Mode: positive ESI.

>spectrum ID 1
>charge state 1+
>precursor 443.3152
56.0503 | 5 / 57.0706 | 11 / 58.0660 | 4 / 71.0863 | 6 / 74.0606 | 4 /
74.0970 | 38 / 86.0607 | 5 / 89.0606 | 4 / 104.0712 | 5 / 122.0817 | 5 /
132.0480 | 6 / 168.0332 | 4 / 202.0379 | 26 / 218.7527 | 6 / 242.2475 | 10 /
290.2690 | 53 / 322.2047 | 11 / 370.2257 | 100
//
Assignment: Small ions: 122.0817 C4H12NO3+, 104.0712 C4H10NO2+, 86.0607 C4H8NO+, 74.0970 C4H12N+. No formula scored well. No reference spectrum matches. Retention 505 s.

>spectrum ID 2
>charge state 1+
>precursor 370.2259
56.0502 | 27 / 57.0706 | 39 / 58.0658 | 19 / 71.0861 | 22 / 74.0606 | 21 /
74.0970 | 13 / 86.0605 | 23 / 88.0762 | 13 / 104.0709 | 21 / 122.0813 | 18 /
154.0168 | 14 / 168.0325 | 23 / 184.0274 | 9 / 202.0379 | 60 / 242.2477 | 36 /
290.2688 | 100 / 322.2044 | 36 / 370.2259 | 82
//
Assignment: Ion C16H36NO6S+, likely [M+H]+ of C16H35NO6S; structure open. Likely class: Organic sulfuric acids and derivatives. (p = 0.90). Retention 505 s.
Chance of each structure for C16H35NO6S [M+H]+: 22% CCCCCCCCCCCC[N+]([O-])(CCO)CCOS(=O)(=O)O (in silico); 78% none of these
Assigned peaks: 370.2259 C16H36NO6S+ precursor; 242.2477 C15H32NO+ loss of CH4O5S; 202.0379 C4H12NO6S+ loss of C12H24; 184.0274 C4H10NO5S+ loss of C12H26O; 168.0325 C4H10NO4S+; 154.0168 C3H8NO4S+; 122.0813 C4H12NO3+; 104.0709 C4H10NO2+; 88.0762 C4H10NO+; 86.0605 C4H8NO+; 74.0970 C4H12N+; 74.0606 C3H8NO+; 71.0861 C5H11+; 58.0658 C3H8N+; 57.0706 C4H9+; 56.0502 C3H6N+

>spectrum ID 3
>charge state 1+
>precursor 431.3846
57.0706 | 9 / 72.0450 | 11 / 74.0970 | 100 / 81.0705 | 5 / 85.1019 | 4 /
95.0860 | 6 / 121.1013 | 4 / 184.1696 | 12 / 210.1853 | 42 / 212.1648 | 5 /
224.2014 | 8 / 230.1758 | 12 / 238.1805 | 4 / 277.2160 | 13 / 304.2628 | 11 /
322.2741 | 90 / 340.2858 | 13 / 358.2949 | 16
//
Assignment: Small ions: 95.0860 C7H11+, 74.0970 C4H12N+, 72.0450 C3H6NO+. Candidate ion formulas, none certain: C24H51N2O4+ 0.34. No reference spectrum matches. Retention 507 s.

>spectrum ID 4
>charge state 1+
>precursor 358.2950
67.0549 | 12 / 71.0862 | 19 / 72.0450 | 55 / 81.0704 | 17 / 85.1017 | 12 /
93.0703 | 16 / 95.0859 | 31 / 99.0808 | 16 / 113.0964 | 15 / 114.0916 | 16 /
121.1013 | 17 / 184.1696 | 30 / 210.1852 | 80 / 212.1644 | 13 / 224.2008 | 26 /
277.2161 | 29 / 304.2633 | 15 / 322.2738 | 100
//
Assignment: The ion is C20H40NO4+. (p = 0.92). Retention 505 s.
Assigned peaks: 277.2161 C18H29O2+ loss of C2H11NO2; 224.2008 C14H26NO+ loss of C6H14O3; 212.1644 C12H22NO2+ loss of C8H18O2; 210.1852 C13H24NO+ loss of C7H16O3; 184.1696 C11H22NO+ loss of C9H18O3; 121.1013 C9H13+; 114.0916 C6H12NO+; 113.0964 C7H13O+; 99.0808 C6H11O+; 95.0859 C7H11+; 93.0703 C7H9+; 85.1017 C6H13+; 81.0704 C6H9+; 72.0450 C3H6NO+; 71.0862 C5H11+; 67.0549 C5H7+

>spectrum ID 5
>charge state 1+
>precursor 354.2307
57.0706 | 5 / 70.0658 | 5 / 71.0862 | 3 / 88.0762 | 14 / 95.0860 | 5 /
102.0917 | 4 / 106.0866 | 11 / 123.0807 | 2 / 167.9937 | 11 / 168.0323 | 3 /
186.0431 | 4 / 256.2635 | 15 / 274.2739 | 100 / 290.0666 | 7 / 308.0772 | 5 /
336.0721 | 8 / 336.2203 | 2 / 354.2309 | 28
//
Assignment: Ion C16H36NO5S+, likely [M+H]+ of C16H35NO5S; structure open. Retention 505 s.

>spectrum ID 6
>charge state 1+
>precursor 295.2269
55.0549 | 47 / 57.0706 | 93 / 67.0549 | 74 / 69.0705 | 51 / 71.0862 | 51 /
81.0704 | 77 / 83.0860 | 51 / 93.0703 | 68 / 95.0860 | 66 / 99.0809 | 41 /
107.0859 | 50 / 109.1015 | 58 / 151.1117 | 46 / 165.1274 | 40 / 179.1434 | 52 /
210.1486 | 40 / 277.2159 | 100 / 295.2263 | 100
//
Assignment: The ion is C18H31O3+. (p = 1.00). Retention 508 s.
Assigned peaks: 295.2263 C18H31O3+ precursor; 179.1434 C12H19O+ loss of C6H12O2; 165.1274 C11H17O+ loss of C7H14O2; 151.1117 C10H15O+ loss of C8H16O2; 109.1015 C8H13+ loss of C10H18O3; 107.0859 C8H11+ loss of C10H20O3; 99.0809 C6H11O+ loss of C12H20O2; 95.0860 C7H11+; 93.0703 C7H9+; 83.0860 C6H11+; 81.0704 C6H9+; 71.0862 C5H11+; 69.0705 C5H9+; 67.0549 C5H7+; 57.0706 C4H9+; 55.0549 C4H7+

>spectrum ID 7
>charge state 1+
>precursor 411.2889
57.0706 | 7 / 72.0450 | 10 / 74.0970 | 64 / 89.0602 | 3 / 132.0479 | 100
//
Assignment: Candidate ion formulas, none certain: C19H43N2O5S+ 0.76. If right, neutral C19H42N2O5S, [M+H]+. Under C19H43N2O5S+: fragment formulas: 132.0479 C5H10NOS+, 74.0970 C4H12N+, 72.0450 C3H6NO+, 57.0706 C4H9+. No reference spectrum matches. Retention 508 s.

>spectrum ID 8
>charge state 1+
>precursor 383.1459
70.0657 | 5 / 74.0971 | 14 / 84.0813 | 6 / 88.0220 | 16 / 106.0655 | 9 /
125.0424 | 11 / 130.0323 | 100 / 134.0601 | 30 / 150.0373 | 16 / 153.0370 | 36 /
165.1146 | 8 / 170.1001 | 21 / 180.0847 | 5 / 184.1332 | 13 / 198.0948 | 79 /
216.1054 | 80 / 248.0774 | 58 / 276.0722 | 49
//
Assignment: Small ions: 134.0601 C8H8NO+, 106.0655 C7H8N+, 84.0813 C5H10N+, 74.0971 C4H12N+, 70.0657 C4H8N+. Candidate ion formulas, none certain: C18H27N2O3S2+ 0.27. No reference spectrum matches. Retention 508 s.

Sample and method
Acquired on: Q Exactive HF
Study design: Exo-metabolomics of culture supernatant from iron oxidizing bacteria, compared with medium blanks. Supernatants were solid phase extracted and analysed by untargeted LC-MS/MS.
Preparation in this study: Culture supernatant extracted by solid phase extraction (PPL); untargeted LC-MS/MS on Q Exactive HF.
Material: culture supernatant
Extract: solid phase extraction (PPL)
Title: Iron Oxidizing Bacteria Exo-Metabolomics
